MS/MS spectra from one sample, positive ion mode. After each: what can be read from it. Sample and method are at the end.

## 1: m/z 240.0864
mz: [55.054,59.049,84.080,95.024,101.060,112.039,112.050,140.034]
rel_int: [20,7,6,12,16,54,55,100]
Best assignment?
Small ions: 112.050 C4H6N3O+, 101.060 C5H9O2+, 95.024 C4H3N2O+, 84.080 C5H10N+, 59.049 C3H7O+, 55.054 C4H7+. No confident formula. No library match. tR 674 s.

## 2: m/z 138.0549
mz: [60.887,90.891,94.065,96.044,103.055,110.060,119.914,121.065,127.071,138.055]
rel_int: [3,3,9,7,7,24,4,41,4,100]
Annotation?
Small ions: 110.060 C6H8NO+, 96.044 C5H6NO+, 94.065 C6H8N+. No confident formula. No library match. tR 680 s.

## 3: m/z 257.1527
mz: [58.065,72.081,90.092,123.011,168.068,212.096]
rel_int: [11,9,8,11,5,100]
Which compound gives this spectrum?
Small ions: 90.092 C4H12NO+, 72.081 C4H10N+, 58.065 C3H8N+. No confident formula. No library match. tR 683 s.

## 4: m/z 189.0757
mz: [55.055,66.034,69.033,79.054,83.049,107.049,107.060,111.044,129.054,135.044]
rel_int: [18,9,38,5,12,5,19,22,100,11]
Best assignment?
Small ions: 129.054 C6H9O3+, 111.044 C6H7O2+, 107.060 C6H7N2+, 83.049 C5H7O+, 69.033 C4H5O+, 66.034 C4H4N+. No confident formula. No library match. tR 687 s.

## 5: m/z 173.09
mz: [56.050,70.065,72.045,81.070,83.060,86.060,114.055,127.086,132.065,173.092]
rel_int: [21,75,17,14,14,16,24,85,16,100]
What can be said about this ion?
Small ions: 132.065 C5H10NO3+, 86.060 C4H8NO+, 83.060 C4H7N2+. No confident formula. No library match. tR 697 s.

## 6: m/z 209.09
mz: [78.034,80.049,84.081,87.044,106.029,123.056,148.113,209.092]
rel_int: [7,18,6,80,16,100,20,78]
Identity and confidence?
Small ions: 87.044 C4H7O2+, 84.081 C5H10N+, 80.049 C5H6N+. No confident formula. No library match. tR 702 s.

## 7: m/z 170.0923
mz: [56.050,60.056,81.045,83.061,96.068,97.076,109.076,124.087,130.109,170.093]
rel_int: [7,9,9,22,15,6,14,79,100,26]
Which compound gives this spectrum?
Small ions: 124.087 C6H10N3+, 109.076 C6H9N2+, 97.076 C5H9N2+, 83.061 C4H7N2+, 81.045 C4H5N2+, 56.050 C3H6N+. No confident formula. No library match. tR 711 s.

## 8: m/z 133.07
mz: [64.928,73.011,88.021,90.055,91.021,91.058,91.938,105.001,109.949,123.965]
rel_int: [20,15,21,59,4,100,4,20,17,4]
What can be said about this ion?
Small ions: 90.055 C3H8NO2+. No confident formula. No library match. tR 720 s.

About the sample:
Source: Homo sapiens
Mass spectrometer: Q Exactive
Study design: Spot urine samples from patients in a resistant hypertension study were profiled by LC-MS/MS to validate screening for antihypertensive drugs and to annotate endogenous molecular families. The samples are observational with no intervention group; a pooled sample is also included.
This injection: extract: chloroform/methanol/water (1:3:1); smoking: NonSmoker; method: pHILIC, Q Exactive, positive mode MS/MS; clinical group: resistant hypertension patients; material: urine
Study: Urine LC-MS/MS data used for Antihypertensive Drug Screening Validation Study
